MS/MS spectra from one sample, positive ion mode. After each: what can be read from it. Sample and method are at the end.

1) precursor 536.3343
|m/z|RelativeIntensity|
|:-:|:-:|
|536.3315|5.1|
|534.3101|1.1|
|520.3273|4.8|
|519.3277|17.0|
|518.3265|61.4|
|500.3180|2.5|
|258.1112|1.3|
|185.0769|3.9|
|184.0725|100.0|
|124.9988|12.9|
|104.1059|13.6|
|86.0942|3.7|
C26H51NO8P+; most likely C26H50NO8P as [M+H]+. No structure assigned. Class: Glycerophospholipids. Confidence 0.81. tR 329 s.
Peaks: 536.3315 = C26H51NO8P+ (precursor) | 184.0725 = C5H15NO4P+ | 124.9988 = C2H6O4P+ | 104.1059 = C5H14NO+

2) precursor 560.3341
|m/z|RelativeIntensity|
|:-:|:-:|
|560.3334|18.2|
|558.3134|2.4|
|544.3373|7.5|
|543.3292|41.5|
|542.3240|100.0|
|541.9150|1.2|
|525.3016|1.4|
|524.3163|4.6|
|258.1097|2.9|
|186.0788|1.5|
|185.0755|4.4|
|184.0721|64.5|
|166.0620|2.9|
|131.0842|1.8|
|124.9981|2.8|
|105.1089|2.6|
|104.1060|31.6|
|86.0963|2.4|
Probably LPC 20:4;O, C28H50NO8P, as [M+H]+. Confidence 0.81. tR 347 s.
Peaks: 560.3334 = C28H51NO8P+ (precursor) | 542.3240 = C28H49NO7P+ loss of H2O | 184.0721 = C5H15NO4P+ | 104.1060 = C5H14NO+

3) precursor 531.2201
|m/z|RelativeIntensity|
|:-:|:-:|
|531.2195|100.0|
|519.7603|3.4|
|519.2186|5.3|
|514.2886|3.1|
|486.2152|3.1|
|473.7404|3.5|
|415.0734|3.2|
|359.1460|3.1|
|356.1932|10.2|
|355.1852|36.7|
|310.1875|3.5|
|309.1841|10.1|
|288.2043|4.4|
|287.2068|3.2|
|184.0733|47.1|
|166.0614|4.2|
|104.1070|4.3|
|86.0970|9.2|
Low-mass fragments fit 104.1070 C5H14NO+. tR 346 s.

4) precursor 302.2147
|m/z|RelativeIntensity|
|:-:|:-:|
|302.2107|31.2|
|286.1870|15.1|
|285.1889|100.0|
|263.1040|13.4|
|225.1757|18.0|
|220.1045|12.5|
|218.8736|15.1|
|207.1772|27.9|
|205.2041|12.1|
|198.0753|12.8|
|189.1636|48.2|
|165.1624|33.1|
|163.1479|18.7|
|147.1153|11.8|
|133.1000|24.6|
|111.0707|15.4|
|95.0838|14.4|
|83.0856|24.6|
Ion formula probably C16H32NO2S+. A better scan would help confirm this. tR 339 s.

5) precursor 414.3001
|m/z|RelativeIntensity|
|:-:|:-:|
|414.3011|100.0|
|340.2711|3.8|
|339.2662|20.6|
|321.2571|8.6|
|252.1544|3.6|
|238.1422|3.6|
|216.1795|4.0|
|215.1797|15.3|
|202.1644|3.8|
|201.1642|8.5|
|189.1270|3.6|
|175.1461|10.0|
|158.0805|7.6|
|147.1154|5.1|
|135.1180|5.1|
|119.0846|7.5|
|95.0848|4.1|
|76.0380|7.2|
Losses from the precursor: C2H5NO2 to 339.2662. Low-mass fragments fit 158.0805 C7H12NO3+, 119.0846 C9H11+, 95.0848 C7H11+. tR 333 s.

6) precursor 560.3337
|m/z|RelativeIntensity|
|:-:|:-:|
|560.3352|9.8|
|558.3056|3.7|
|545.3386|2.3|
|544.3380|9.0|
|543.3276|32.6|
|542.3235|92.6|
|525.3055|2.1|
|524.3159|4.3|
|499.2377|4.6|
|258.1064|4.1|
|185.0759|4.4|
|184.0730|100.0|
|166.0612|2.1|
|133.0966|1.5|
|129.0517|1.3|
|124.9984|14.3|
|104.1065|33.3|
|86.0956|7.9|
Probably LPC 20:4;O, C28H50NO8P, as [M+H]+. Confidence 0.81. tR 338 s.
Peaks: 560.3352 = C28H51NO8P+ (precursor) | 542.3235 = C28H49NO7P+ loss of H2O | 184.0730 = C5H15NO4P+ | 124.9984 = C2H6O4P+ | 104.1065 = C5H14NO+ | 86.0956 = C5H12N+

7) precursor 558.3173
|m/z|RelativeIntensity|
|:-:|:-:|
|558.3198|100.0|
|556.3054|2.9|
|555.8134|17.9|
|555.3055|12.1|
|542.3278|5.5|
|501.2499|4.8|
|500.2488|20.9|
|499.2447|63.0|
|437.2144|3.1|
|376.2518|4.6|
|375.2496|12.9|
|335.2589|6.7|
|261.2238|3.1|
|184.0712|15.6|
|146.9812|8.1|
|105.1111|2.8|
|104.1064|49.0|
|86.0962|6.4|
Low-mass fragments fit 104.1064 C5H14NO+, 86.0962 C5H12N+. Commonly read as 104.1064 (choline), though other structures fit. tR 330 s.

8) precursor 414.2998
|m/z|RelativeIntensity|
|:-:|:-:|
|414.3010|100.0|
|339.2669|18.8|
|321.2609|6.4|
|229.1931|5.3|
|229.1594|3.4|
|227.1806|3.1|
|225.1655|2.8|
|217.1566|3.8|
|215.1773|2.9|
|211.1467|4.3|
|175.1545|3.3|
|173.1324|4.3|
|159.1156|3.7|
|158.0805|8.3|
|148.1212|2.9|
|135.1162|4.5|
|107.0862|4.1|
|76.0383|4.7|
Losses from the precursor: C2H5NO2 to 339.2669. Low-mass fragments fit 173.1324 C13H17+, 159.1156 C12H15+, 158.0805 C7H12NO3+, 135.1162 C10H15+, 76.0383 C2H6NO2+. tR 341 s.

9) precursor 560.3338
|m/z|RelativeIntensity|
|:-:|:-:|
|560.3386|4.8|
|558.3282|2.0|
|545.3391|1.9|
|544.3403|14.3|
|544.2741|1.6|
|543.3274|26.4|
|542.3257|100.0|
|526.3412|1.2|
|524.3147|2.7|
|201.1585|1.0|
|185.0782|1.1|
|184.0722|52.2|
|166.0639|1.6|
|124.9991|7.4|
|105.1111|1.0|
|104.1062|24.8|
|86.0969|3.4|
Composition C28H51NO8P+; not identified further. A better scan would help confirm this. tR 339 s.

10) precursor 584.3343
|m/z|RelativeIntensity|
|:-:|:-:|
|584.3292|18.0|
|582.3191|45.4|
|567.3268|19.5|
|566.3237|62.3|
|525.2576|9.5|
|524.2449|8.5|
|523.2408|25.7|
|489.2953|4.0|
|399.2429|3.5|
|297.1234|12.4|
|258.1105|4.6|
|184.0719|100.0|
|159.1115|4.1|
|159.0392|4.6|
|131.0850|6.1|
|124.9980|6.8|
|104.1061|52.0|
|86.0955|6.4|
C30H51NO8P+; most likely C30H50NO8P as [M+H]+. No structure assigned. Class: Glycerophospholipids. Confidence 0.90. tR 338 s.
Peaks: 584.3292 = C30H51NO8P+ (precursor) | 566.3237 = C30H49NO7P+ loss of H2O | 525.2576 = C27H42O8P+ loss of C3H9N | 297.1234 = C15H22O4P+ | 258.1105 = C15H16NO3+ | 184.0719 = C5H15NO4P+ | 131.0850 = C10H11+ | 104.1061 = C5H14NO+ | 86.0955 = C5H12N+

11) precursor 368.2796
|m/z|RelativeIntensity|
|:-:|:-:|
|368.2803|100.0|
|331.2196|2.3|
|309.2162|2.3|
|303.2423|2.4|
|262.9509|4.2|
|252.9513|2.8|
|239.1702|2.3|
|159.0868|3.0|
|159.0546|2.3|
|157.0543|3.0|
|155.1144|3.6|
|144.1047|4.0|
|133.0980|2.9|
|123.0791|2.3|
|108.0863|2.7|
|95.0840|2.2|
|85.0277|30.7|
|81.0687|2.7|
Low-mass fragments fit 85.0277 C4H5O2+. tR 348 s.

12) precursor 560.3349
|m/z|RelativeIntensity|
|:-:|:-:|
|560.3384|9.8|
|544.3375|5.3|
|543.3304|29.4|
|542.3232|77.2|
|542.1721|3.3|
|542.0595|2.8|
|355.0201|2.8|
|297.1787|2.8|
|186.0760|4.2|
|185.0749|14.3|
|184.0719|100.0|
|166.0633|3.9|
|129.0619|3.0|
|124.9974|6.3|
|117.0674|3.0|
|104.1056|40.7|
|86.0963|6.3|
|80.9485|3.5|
Probably LPC 20:4;O, C28H50NO8P, as [M+H]+. Confidence 0.79. tR 347 s.
Peaks: 560.3384 = C28H51NO8P+ (precursor) | 543.3304 = C28H50NO7P+• | 542.3232 = C28H49NO7P+ loss of H2O | 184.0719 = C5H15NO4P+ | 104.1056 = C5H14NO+ | 86.0963 = C5H12N+

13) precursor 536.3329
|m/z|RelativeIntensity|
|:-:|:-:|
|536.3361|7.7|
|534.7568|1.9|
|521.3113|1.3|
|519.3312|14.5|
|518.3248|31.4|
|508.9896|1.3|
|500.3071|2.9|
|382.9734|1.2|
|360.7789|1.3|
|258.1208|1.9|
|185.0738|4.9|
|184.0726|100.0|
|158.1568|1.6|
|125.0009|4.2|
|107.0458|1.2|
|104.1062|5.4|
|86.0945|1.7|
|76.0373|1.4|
C26H51NO8P+; most likely C26H50NO8P as [M+H]+. No structure assigned. Class: Glycerophospholipids. A better scan would help confirm this. Confidence 0.86. tR 328 s.
Peaks: 536.3361 = C26H51NO8P+ (precursor) | 184.0726 = C5H15NO4P+ | 104.1062 = C5H14NO+

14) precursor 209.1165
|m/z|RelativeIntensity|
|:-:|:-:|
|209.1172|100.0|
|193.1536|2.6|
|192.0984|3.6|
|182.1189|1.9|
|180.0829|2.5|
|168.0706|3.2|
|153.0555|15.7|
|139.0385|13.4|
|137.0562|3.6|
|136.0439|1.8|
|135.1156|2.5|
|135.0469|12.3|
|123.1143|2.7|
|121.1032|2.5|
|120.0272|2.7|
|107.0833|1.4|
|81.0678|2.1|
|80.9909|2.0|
Composition C12H17O3+; not identified further. A better scan would help confirm this. tR 341 s.

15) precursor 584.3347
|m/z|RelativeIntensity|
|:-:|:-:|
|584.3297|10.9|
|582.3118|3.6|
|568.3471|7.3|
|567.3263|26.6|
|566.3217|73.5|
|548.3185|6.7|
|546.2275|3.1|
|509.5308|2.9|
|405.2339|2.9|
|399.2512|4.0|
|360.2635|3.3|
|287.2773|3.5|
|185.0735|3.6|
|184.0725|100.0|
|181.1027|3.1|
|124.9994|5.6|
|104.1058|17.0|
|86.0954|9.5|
C30H51NO8P+; most likely C30H50NO8P as [M+H]+. No structure assigned. Class: Glycerophospholipids. Confidence 0.91. tR 343 s.
Peaks: 584.3297 = C30H51NO8P+ (precursor) | 566.3217 = C30H49NO7P+ loss of H2O | 184.0725 = C5H15NO4P+ | 124.9994 = C2H6O4P+ | 104.1058 = C5H14NO+ | 86.0954 = C5H12N+

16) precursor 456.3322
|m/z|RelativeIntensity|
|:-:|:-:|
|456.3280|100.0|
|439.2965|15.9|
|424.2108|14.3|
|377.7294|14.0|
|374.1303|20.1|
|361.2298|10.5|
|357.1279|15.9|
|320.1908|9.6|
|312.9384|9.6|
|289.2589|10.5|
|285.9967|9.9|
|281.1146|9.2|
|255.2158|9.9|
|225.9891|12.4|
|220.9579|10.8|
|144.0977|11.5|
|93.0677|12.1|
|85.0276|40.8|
Ion formula probably C25H46NO6+. tR 343 s.

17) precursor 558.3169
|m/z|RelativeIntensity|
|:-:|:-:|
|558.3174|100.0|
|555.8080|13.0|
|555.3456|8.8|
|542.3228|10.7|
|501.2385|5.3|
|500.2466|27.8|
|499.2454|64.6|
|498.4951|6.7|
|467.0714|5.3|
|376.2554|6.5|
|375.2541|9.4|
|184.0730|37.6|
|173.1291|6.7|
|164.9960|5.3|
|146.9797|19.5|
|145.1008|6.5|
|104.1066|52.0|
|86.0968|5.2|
Low-mass fragments fit 145.1008 C11H13+, 104.1066 C5H14NO+. Commonly read as 104.1066 (choline), though other structures fit. tR 329 s.

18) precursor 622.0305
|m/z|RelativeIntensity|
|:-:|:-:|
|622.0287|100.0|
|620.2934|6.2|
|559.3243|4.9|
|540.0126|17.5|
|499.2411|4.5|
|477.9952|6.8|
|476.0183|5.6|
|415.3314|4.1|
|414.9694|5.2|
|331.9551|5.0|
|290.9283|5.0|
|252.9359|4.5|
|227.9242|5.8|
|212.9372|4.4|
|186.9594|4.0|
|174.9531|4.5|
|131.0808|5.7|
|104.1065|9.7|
Low-mass fragments fit 131.0808 C5H11N2O2+, 104.1065 C5H14NO+. Commonly read as 104.1065 (choline), though other structures fit. tR 330 s.

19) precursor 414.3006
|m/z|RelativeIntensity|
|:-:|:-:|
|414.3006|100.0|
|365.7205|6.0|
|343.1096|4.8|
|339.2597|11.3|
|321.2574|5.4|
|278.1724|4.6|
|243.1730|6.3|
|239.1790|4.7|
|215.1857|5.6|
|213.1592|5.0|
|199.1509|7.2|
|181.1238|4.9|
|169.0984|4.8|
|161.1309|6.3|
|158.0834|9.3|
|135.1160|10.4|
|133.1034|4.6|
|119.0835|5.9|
Ion formula probably C26H40NO3+. tR 342 s.

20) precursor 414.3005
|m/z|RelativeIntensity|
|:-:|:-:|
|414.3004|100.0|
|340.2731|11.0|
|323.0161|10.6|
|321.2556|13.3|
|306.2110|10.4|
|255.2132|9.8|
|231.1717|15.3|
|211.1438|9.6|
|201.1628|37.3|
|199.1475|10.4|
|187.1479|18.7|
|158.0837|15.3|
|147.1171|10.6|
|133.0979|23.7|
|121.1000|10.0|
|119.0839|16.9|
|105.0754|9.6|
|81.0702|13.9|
Composition C26H40NO3+; not identified further. tR 335 s.

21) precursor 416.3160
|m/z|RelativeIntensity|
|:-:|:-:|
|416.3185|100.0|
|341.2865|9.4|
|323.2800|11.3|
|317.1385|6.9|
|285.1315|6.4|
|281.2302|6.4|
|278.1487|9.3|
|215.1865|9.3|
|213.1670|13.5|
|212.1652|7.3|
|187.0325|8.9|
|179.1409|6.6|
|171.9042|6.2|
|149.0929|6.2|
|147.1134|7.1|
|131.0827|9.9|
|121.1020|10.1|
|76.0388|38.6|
Low-mass fragments fit 76.0388 C2H6NO2+. tR 328 s.

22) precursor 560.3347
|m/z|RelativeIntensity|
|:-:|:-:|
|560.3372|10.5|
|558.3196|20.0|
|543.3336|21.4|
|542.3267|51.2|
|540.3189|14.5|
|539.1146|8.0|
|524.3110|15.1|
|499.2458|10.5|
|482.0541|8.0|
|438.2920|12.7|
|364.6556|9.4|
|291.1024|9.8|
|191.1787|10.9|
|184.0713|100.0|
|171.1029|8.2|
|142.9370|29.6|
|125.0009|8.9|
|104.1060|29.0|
Probably PC 20:3, C28H50NO8P, as [M+H]+. tR 328 s.

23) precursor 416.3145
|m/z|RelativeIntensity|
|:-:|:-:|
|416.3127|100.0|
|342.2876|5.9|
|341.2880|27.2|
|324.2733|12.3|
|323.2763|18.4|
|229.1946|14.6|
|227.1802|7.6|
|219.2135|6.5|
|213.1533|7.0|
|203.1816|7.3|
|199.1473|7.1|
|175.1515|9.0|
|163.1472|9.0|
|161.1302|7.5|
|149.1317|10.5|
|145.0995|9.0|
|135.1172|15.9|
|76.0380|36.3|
Composition C26H42NO3+; not identified further. tR 327 s.

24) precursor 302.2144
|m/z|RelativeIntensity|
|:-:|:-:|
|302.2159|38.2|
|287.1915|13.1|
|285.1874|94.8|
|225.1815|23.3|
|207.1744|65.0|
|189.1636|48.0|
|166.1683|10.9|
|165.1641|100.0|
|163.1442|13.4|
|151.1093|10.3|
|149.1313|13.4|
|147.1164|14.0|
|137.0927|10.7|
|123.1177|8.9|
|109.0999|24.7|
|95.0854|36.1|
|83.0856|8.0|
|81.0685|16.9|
Composition C16H32NO2S+; not identified further. Confidence 0.97. tR 336 s.
Peaks: 302.2159 = C16H32NO2S+ (precursor) | 285.1874 = C16H29O2S+ loss of NH3 | 207.1744 = C14H23O+ loss of C2H9NOS | 189.1636 = C14H21+ | 149.1313 = C11H17+ | 147.1164 = C11H15+ | 109.0999 = C8H13+ | 95.0854 = C7H11+ | 83.0856 = C6H11+ | 81.0685 = C6H9+

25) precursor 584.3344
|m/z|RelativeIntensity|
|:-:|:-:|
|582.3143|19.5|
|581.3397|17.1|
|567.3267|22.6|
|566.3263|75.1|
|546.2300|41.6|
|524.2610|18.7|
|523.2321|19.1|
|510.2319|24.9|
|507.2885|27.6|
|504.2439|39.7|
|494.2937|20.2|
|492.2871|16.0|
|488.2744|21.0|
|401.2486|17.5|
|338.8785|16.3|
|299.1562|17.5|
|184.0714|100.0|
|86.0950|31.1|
Ion formula probably C30H51NO8P+. tR 339 s.

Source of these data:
Organism or sample type: Homo sapiens
MS platform: maXis 4G
Preparation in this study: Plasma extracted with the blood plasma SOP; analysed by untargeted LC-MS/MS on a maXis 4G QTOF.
Material: blood plasma
Clinical group: liver cirrhosis
Title: Nobel twin study blood plasma
Repository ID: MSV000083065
